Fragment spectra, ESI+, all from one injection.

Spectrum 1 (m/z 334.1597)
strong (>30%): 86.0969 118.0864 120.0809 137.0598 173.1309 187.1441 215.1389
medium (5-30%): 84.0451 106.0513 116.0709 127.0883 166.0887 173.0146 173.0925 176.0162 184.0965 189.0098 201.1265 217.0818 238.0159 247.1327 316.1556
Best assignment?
By mass alone: 120.0809 C8H10N+, 118.0864 C5H12NO2+, 116.0709 C5H10NO2+, 86.0969 C5H12N+, 84.0451 C4H6NO+. Ranked ion formulas (unconfirmed): C13H24N3O7+, score 0.38. It comes off at 0.6 min.

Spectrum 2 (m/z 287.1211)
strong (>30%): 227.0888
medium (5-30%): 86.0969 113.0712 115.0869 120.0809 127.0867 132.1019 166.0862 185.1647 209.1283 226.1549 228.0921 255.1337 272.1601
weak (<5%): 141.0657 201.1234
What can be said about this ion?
By mass alone: 127.0867 C6H11N2O+, 120.0809 C8H10N+, 115.0869 C5H11N2O+, 113.0712 C5H9N2O+, 86.0969 C5H12N+. It comes off at 0.6 min.

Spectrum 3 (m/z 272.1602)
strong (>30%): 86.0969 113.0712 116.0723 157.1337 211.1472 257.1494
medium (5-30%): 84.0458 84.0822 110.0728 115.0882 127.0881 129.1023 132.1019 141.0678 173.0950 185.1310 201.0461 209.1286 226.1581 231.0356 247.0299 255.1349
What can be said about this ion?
C12H22N3O4+; most likely C12H21N3O4 as [M+H]+. No structure assigned. It comes off at 0.7 min.

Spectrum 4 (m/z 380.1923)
strong (>30%): 110.0716 [C5H8N3+] 156.0767 [C6H10N3O2+] 380.1920 [C17H26N5O5+ (precursor)]
medium (5-30%): 84.0458 86.0969 [C5H12N+] 120.0810 [C8H10N+] 129.0676 129.1039 136.0757 [C8H10NO+] 157.0825 197.1284 [C10H17N2O2+ (loss of C7H9N3O3)]
weak (<5%): 84.0823 95.0612 106.0510 111.0761 166.0879 235.1473
What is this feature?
Tentative composition C17H26N5O5+. Estimated probability 0.61. It comes off at 0.7 min.
Candidates for C17H25N5O5 [M+H]+, with the chance of each: CCC(C)C(NC(=O)C1CCC(=O)N1)C(=O)NC(Cc1cnc[nH]1)C(=O)O (in silico): 0.12 | other: 0.88

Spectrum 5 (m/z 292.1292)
strong (>30%): 130.0669 159.0917 [C10H11N2+ (loss of C4H7NO4)] 275.1019 [C14H15N2O4+ (loss of NH3)]
medium (5-30%): 84.0813 [C5H10N+] 86.0979 110.0717 [C5H8N3+ (loss of C9H10O4)] 132.0826 139.0408 144.0809 [C10H10N+ (loss of C4H8N2O4)] 156.0770 [C6H10N3O2+ (loss of C8H8O2)] 160.0954 170.0600 [C11H8NO+ (loss of C3H10N2O3)] 276.1055
weak (<5%): 116.0358 120.0826 123.0457 131.0701 160.0771 247.1120
Annotation?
Likely Trp-Ser, NC(Cc1c[nH]c2ccccc12)C(=O)NC(CO)C(=O)O or a close isomer (C14H17N3O4, [M+H]+). Likely class: Carboxylic acids and derivatives. Estimated probability 0.72. It comes off at 0.8 min.
Candidates for C14H17N3O4 [M+H]+, with the chance of each: Trp-Ser, NC(Cc1c[nH]c2ccccc12)C(=O)NC(CO)C(=O)O: 0.72 | other: 0.28

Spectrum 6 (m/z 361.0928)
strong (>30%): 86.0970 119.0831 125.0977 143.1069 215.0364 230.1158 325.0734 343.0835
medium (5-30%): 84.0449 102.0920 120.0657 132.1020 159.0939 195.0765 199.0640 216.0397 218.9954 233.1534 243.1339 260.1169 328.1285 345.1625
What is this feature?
Mass differences fit H2O to 343.0835, C6H10O4 to 215.0364. By mass alone: 143.1069 C8H15O2+, 132.1020 C6H14NO2+, 120.0657 C4H10NO3+, 102.0920 C5H12NO+, 86.0970 C5H12N+, 84.0449 C4H6NO+. It comes off at 1.0 min.

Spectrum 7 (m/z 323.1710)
strong (>30%): 113.0712 [C5H9N2O+] 120.0810 [C8H10N+] 166.0862 [C9H12NO2+ (loss of C6H11N3O2)] 243.1169 289.1178 306.1444 [C15H20N3O4+ (loss of NH3)]
medium (5-30%): 84.0459 115.0869 [C5H11N2O+] 121.0860 141.0679 146.0595 [C9H8NO+ (loss of C6H15N3O3)] 167.0921 177.1046 183.1161 221.1320 260.1390 [C14H18N3O2+ (loss of CH5NO2)] 277.0649 277.1008 283.0427 290.1260 301.0542 307.1480
What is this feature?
C15H23N4O4+; most likely C15H22N4O4 as [M+H]+. No structure assigned. Estimated probability 0.88. It comes off at 1.0 min.
Candidates for C15H22N4O4 [M+H]+, with the chance of each: NC(=O)NCCCC(N)C(=O)NC(Cc1ccccc1)C(=O)O (in silico): 0.21 | other: 0.79

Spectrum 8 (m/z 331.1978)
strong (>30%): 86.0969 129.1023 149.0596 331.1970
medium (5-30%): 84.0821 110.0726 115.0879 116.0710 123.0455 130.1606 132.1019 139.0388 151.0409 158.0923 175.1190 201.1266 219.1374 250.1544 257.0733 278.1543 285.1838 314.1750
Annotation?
By mass alone: 158.0923 C6H12N3O2+, 116.0710 C5H10NO2+, 86.0969 C5H12N+. It comes off at 1.5 min.

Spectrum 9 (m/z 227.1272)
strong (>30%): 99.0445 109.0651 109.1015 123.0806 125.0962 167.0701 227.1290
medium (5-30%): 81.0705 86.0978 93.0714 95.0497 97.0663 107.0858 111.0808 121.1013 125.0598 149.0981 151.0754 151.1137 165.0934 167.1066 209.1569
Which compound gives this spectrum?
Mass differences fit C2H4O2 to 167.1066, C6H10O4 to 81.0705. By mass alone: 125.0962 C8H13O+, 123.0806 C8H11O+, 121.1013 C9H13+, 111.0808 C7H11O+, 109.1015 C8H13+, 109.0651 C7H9O+, 107.0858 C8H11+, 99.0445 C5H7O2+, 95.0497 C6H7O+, 81.0705 C6H9+. It comes off at 1.7 min.

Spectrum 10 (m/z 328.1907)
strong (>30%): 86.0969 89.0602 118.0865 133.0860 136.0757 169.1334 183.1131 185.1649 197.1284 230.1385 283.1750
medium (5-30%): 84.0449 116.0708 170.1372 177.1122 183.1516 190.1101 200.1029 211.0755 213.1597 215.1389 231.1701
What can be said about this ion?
Tentative composition C20H26NO3+. The call may need more than this one scan. Much of the strong signal is not assigned to this ion. It comes off at 2.0 min.

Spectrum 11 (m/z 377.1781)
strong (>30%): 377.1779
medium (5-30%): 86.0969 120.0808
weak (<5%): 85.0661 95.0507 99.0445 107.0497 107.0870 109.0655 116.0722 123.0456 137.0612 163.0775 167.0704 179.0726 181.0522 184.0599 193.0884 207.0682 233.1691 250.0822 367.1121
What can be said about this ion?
By mass alone: 120.0808 C8H10N+, 109.0655 C7H9O+, 107.0497 C7H7O+, 99.0445 C5H7O2+, 86.0969 C5H12N+. It comes off at 2.2 min.

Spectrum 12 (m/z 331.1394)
strong (>30%): 101.0601 [C5H9O2+] 111.0444 [C6H7O2+] 129.0547 [C6H9O3+] 137.0597 [C8H9O2+ (loss of C7H14O6)] 147.0651 [C6H11O4+ (loss of C9H12O4)] 163.0753 [C10H11O2+ (loss of C5H12O6)] 331.1422 [C15H23O8+ (precursor)]
medium (5-30%): 83.0498 [C5H7O+] 86.0969 99.0445 [C5H7O2+] 109.0650 [C7H9O+] 131.0492 [C9H7O+] 149.0598 [C9H9O2+ (loss of C6H14O6)] 151.0389 [C8H7O3+ (loss of C7H16O5)] 151.0753 [C9H11O2+ (loss of C6H12O6)] 164.0790 167.0703 [C9H11O3+ (loss of C6H12O5)] 185.0809 [C9H13O4+ (loss of C6H10O4)] 189.0910 [C12H13O2+ (loss of C3H10O6)] 203.0914 [C9H15O5+ (loss of C6H8O3)] 251.1638 287.1281
What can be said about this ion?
C15H23O8+; most likely C15H22O8 as [M+H]+. No structure assigned. Estimated probability 0.75. It comes off at 2.6 min.

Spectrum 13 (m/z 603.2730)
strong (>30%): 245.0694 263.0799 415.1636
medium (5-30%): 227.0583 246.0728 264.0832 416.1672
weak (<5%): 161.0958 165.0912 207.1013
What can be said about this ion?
Ranked ion formulas (unconfirmed): C31H43N2O8S+, score 0.09. It comes off at 2.8 min.

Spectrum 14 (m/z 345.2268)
strong (>30%): 95.0496 [C6H7O+] 109.0651 [C7H9O+] 123.0806 [C8H11O+] 291.1952 [C18H27O3+ (loss of 3 H2O)]
medium (5-30%): 81.0705 [C6H9+] 93.0704 [C7H9+] 95.0860 [C7H11+] 99.0446 [C5H7O2+] 107.0859 [C8H11+] 121.0649 [C8H9O+] 121.1014 [C9H13+] 125.0963 [C8H13O+] 127.0755 [C7H11O2+] 133.1030 137.0597 [C8H9O2+] 149.0960 [C10H13O+ (loss of C8H20O5)] 163.0752 [C10H11O2+ (loss of C8H22O4)] 177.0911 [C11H13O2+ (loss of C7H20O4)] 237.1522 251.1640 [C15H23O3+ (loss of C3H10O3)] 273.1846 [C18H25O2+ (loss of H8O4)] 292.1985
What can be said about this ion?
Tentatively delta14-9-PhytoF, CCC(O)C=CC(O)C1CC(O)C(CCCCCCCC(=O)O)O1 or a related isomer (C18H32O6, [M+H]+). Estimated probability 0.60. It comes off at 3.2 min.
Candidates for C18H32O6 [M+H]+, with the chance of each: delta14-9-PhytoF, CCC(O)C=CC(O)C1CC(O)C(CCCCCCCC(=O)O)O1: 0.10 | delta14-10-PhytoF, CCC(O)C=CC1OC(C(O)CCCCCCCC(=O)O)CC1O: 0.05 | FA 18:2+4O, CCC(O)C1CC(O)C(C=CC(O)CCCCCCCC(=O)O)O1: 0.04 | delta10-13-PhytoF, CCC1OC(C(O)C=CC(O)CCCCCCCC(=O)O)CC1O: 0.03 | other: 0.78

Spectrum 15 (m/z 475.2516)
strong (>30%): 475.2516 [C21H40NaO10+ (precursor)]
medium (5-30%): 93.0703 [C7H9+] 95.0496 [C6H7O+] 99.0444 [C5H7O2+] 107.0871 109.0651 [C7H9O+] 123.0806 [C8H11O+] 125.0962 [C8H13O+] 143.1067 [C8H15O2+]
weak (<5%): 85.0662 89.0611 95.0861 [C7H11+] 97.0654 [C6H9O+] 121.1028 127.0758 [C7H11O2+] 133.1030 135.0807 [C9H11O+] 149.0962 [C10H13O+] 153.0931 165.0931 167.1065 [C10H15O2+] 279.1378
Annotation?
C21H40NaO10+; most likely C21H40O10 as [M+Na]+. No structure assigned. This ion alone may not settle the call. Estimated probability 0.76. It comes off at 3.4 min.

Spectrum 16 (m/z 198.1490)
strong (>30%): 86.0606 [C4H8NO+ (loss of C7H12O)] 140.0467 198.1487 [C11H20NO2+ (precursor)]
medium (5-30%): 81.0705 [C6H9+ (loss of C5H11NO2)] 93.0704 [C7H9+ (loss of C4H11NO2)] 95.0496 [C6H7O+ (loss of C5H13NO)] 95.0859 [C7H11+ (loss of C4H9NO2)] 98.0605 [C5H8NO+ (loss of C6H12O)] 100.0761 [C5H10NO+ (loss of C6H10O)] 107.0507 107.0859 [C8H11+ (loss of C3H9NO2)] 121.1029 123.0443 123.0806 [C8H11O+ (loss of C3H9NO)] 153.0911 [C9H13O2+ (loss of C2H7N)] 155.0701
weak (<5%): 85.0289 [C4H5O2+ (loss of C7H15N)] 109.0664 128.9525 135.0804 [C9H11O+ (loss of C2H9NO)] 181.0884 181.1247
What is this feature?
Ion formula C11H20NO2+; adduct and structure open. Estimated probability 0.99. It comes off at 3.4 min.

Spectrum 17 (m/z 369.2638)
strong (>30%): 81.0704 [C6H9+] 95.0860 [C7H11+] 97.1016 [C7H13+] 107.0859 [C8H11+] 125.0962 [C8H13O+] 189.1120 [C9H17O4+ (loss of C12H20O)] 277.2157 [C18H29O2+ (loss of C3H8O3)]
medium (5-30%): 79.0548 [C6H7+] 83.0861 [C6H11+] 93.0703 [C7H9+] 95.0495 [C6H7O+] 99.0808 [C6H11O+] 109.1014 [C8H13+] 111.0820 119.0871 123.0806 [C8H11O+] 151.1117 [C10H15O+] 153.0909 [C9H13O2+] 165.1273 [C11H17O+] 171.1039 227.1272 [C12H19O4+ (loss of C9H18O)] 278.2192
What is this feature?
Tentative composition C21H37O5+. Estimated probability 0.80. It comes off at 3.8 min.

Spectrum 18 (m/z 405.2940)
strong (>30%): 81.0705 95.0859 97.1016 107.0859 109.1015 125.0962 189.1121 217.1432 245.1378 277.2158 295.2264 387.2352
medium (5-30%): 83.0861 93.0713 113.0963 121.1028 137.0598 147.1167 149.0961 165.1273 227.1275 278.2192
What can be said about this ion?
By mass alone: 147.1167 C11H15+, 125.0962 C8H13O+, 113.0963 C7H13O+, 109.1015 C8H13+, 107.0859 C8H11+, 97.1016 C7H13+, 95.0859 C7H11+, 83.0861 C6H11+, 81.0705 C6H9+. It comes off at 3.9 min.

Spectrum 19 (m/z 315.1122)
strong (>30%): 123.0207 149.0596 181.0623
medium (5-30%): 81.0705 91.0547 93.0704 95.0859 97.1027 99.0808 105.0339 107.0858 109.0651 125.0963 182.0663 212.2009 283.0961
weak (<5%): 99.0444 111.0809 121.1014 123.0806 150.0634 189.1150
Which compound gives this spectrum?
By mass alone: 125.0963 C8H13O+, 109.0651 C7H9O+, 107.0858 C8H11+, 99.0808 C6H11O+, 95.0859 C7H11+, 93.0704 C7H9+, 91.0547 C7H7+, 81.0705 C6H9+. It comes off at 4.0 min.

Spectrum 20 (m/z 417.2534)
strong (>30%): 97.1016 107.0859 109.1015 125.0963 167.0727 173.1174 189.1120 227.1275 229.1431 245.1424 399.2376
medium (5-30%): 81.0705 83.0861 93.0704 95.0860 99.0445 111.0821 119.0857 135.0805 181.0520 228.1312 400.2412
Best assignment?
By mass alone: 173.1174 C9H17O3+, 125.0963 C8H13O+, 119.0857 C9H11+, 109.1015 C8H13+, 107.0859 C8H11+, 99.0445 C5H7O2+, 97.1016 C7H13+, 95.0860 C7H11+, 93.0704 C7H9+, 83.0861 C6H11+, 81.0705 C6H9+. It comes off at 4.4 min.

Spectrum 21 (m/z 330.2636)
strong (>30%): 149.0595 [C9H9O2+ (loss of C9H27NO2)]
medium (5-30%): 79.0547 [C6H7+] 81.0704 [C6H9+] 85.1016 [C6H13+] 93.0703 [C7H9+] 95.0859 [C7H11+] 99.0807 [C6H11O+] 105.0337 [C7H5O+] 107.0857 [C8H11+] 113.0962 [C7H13O+] 121.1012 [C9H13+] 139.1116 [C9H15O+ (loss of C9H21NO3)] 147.1167 [C11H15+ (loss of C7H21NO4)] 277.2157 [C18H29O2+ (loss of 2 H2O + NH3)] 295.2262 [C18H31O3+ (loss of H2O + NH3)]
weak (<5%): 97.1015 [C7H13+] 105.0701 109.1014 [C8H13+] 119.0856 133.1011 149.0953 [C10H13O+ (loss of C8H23NO3)] 165.1272 [C11H17O+ (loss of C7H19NO3)]
Identity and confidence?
C18H36NO4+; most likely C18H32O4 as [M+NH4]+. No structure assigned. Estimated probability 0.84. It comes off at 5.1 min.

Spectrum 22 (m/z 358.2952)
strong (>30%): 81.0705 [C6H9+] 85.1017 [C6H13+] 95.0859 [C7H11+] 113.0963 [C7H13O+] 121.1013 [C9H13+] 130.0500 139.1116 [C9H15O+] 149.0597 [C9H9O2+] 277.2158 [C18H29O2+ (loss of C2H11NO2)] 295.2261 [C18H31O3+ (loss of C2H9NO)] 323.2574 [C20H35O3+ (loss of H2O + NH3)]
medium (5-30%): 93.0703 [C7H9+] 97.1016 [C7H13+] 99.0819 107.0858 [C8H11+] 109.1015 [C8H13+] 125.0962 [C8H13O+] 135.1186 147.1168 [C11H15+] 149.0981 151.1117 [C10H15O+] 165.1297
What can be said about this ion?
Tentative composition C20H40NO4+. Estimated probability 0.78. It comes off at 5.1 min.

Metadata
Source: Homo sapiens
MS platform: Q Exactive
Preparation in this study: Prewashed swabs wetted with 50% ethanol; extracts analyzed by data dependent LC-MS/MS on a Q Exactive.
Material: skin and surface swab
Extract: 50% ethanol swab
Dataset: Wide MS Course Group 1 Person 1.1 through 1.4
